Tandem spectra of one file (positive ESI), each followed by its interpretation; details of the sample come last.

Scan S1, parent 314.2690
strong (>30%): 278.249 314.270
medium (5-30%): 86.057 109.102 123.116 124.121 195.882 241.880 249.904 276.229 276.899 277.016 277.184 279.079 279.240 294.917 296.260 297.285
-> Precursor loses H2O to 296.260, 2 H2O to 278.249. The ion is C18H36NO3+. Retention time: 4.5 min.

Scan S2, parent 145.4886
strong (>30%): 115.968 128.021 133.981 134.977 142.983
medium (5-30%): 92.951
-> Likely inorganic or metal-containing ion. (p = 0.80). Retention time: 5.0 min.

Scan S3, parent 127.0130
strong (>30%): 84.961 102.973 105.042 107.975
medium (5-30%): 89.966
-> Likely inorganic or metal-containing ion. This scan alone may not settle the call. (p = 0.57). Retention time: 4.3 min.

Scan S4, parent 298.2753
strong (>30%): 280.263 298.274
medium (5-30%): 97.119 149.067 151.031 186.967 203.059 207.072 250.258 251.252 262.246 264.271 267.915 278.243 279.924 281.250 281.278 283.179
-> Precursor loses NH3 to 281.250, H2O to 280.263. The ion is C18H36NO2+. Retention time: 4.8 min.

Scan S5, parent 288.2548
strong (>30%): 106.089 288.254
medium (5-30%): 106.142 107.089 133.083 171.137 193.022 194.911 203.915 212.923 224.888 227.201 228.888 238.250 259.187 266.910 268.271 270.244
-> Precursor loses H2O to 270.244. Ion formula probably C16H34NO3+. Retention time: 5.2 min.

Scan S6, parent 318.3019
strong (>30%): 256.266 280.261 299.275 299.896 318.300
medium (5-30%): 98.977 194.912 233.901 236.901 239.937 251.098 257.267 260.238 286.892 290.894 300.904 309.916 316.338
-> Ion formula probably C18H40NO3+. Some main peaks are unassigned, so the spectrum may be mixed. Retention time: 4.7 min.

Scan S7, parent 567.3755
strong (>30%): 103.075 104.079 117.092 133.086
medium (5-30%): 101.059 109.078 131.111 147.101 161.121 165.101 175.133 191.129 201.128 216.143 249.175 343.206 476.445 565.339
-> Small ions: 109.078 C6H9N2+. Retention time: 5.8 min.

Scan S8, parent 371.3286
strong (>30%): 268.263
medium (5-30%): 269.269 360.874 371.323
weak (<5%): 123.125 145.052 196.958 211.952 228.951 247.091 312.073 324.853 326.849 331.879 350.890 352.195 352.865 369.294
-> The ion is C21H43N2O3+. This scan alone may not settle the call. (p = 0.96). Retention time: 5.3 min.

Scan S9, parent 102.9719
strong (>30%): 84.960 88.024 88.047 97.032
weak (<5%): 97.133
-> Likely inorganic or metal-containing ion. This scan alone may not settle the call. (p = 0.77). Retention time: 4.4 min.

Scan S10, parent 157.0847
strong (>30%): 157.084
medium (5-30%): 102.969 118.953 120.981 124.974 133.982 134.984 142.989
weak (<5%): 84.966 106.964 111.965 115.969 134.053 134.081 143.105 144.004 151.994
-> Likely inorganic or metal-containing ion. This scan alone may not settle the call. (p = 0.73). Retention time: 4.6 min.

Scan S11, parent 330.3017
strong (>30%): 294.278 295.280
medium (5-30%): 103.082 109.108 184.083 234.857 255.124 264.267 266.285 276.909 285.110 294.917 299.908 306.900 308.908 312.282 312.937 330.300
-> Precursor loses 2 H2O to 294.278. Ion formula probably C19H40NO3+. (p = 0.64). Retention time: 5.0 min.

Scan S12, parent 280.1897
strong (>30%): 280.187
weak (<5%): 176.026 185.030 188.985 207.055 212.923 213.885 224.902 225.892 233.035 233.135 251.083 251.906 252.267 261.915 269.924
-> Ion formula probably C14H27NNaO3+. This ion alone may not settle the call. Retention time: 5.4 min.

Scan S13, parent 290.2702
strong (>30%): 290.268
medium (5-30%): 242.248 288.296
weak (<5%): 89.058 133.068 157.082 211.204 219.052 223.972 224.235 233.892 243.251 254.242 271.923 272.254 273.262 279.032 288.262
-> Ion formula probably C16H36NO3+. This scan alone may not settle the call. Retention time: 4.7 min.

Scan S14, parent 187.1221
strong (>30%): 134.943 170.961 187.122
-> The ion is C10H16N2Na+. This ion alone may not settle the call. Retention time: 4.3 min.

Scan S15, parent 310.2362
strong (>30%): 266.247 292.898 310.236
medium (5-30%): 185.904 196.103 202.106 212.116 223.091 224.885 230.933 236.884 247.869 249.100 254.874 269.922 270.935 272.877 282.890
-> Precursor loses CO2 to 266.247. The ion is C16H33NNaO3+. This ion alone may not settle the call. Retention time: 5.3 min.

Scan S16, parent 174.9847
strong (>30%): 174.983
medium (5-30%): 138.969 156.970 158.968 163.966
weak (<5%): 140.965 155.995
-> Likely inorganic or metal-containing ion. This scan alone may not settle the call. (p = 0.75). Retention time: 4.5 min.

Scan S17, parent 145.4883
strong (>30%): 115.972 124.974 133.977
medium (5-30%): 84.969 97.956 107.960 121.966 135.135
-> Likely inorganic or metal-containing ion. This scan alone may not settle the call. (p = 0.63). Retention time: 5.6 min.

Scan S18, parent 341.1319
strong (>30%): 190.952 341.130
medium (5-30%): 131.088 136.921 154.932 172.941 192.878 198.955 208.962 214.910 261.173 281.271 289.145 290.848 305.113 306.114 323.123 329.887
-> Precursor loses H2O to 323.123, 2 H2O to 305.113, SO3 to 261.173. Retention time: 5.4 min.

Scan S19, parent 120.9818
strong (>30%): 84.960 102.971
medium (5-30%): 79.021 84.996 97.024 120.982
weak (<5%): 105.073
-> Likely inorganic or metal-containing ion. This scan alone may not settle the call. (p = 0.72). Retention time: 5.6 min.

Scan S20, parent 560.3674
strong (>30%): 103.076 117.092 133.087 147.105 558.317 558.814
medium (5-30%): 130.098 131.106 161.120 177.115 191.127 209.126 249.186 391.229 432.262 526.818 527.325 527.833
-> Ion formula probably C25H54NO12+. (p = 0.58). Retention time: 5.5 min.
Ranked candidates for C25H53NO12 [M+H]+: COCCOCCOCCOCCOCCOCCOCCOCCOCCOCCOCCOCCN, p=43% | none of these, p=57%

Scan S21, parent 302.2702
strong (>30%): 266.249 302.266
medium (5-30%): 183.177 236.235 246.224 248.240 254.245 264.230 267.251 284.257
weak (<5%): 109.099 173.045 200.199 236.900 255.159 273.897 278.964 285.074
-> Precursor loses H2O to 284.257, 2 H2O to 266.249. Likely formula C17H35NO3 ([M+H]+, ion C17H36NO3+). This scan alone may not settle the call. (p = 0.73). Retention time: 4.6 min.

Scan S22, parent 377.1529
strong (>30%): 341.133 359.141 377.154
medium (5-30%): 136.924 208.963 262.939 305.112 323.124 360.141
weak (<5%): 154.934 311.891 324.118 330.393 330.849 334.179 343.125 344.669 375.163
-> Precursor loses H2O to 359.141, 2 H2O to 341.133. Ion formula probably C22H21N2O4+. This scan alone may not settle the call. (p = 0.71). Retention time: 5.4 min.
Ranked candidates for C22H20N2O4 [M+H]+: 2,5-bis(4-methylanilino)terephthalic acid, Cc1ccc(Nc2cc(C(=O)O)c(Nc3ccc(C)cc3)cc2C(=O)O)cc1, p=24% | 2,5-bis(2-methylanilino)terephthalic acid, Cc1ccccc1Nc1cc(C(=O)O)c(Nc2ccccc2C)cc1C(=O)O, p=6% | none of these, p=70%

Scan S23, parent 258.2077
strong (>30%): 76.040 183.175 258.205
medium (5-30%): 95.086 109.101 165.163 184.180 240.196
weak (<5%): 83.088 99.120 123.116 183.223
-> Precursor loses H2O to 240.196, C2H5NO2 to 183.175. Likely N-Lauroylglycine, CCCCCCCCCCCC(=O)NCC(=O)O or a close isomer (C14H27NO3, [M+H]+). (p = 0.90). Retention time: 5.4 min.
Ranked candidates for C14H27NO3 [M+H]+: N-Lauroylglycine, CCCCCCCCCCCC(=O)NCC(=O)O, p=90% | none of these, p=10%

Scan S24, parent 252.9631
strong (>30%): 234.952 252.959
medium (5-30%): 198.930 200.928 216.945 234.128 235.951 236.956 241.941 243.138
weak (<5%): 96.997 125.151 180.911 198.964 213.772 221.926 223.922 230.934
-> Likely inorganic or metal-containing ion. (p = 0.80). Retention time: 4.7 min.

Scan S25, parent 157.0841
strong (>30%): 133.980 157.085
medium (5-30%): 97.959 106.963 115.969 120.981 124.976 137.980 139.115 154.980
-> Likely inorganic or metal-containing ion. This scan alone may not settle the call. (p = 0.64). Retention time: 5.7 min.

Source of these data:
Organism or sample type: Homo sapiens
Mass spectrometer: maXis
Material: facial skin swab
Method: C18 reverse phase, ESI positive, maXis
Clinical group: healthy
Extract: ethanol-water 1:1
Data set: Shiseido skin samples
Tags: skin, beauty products
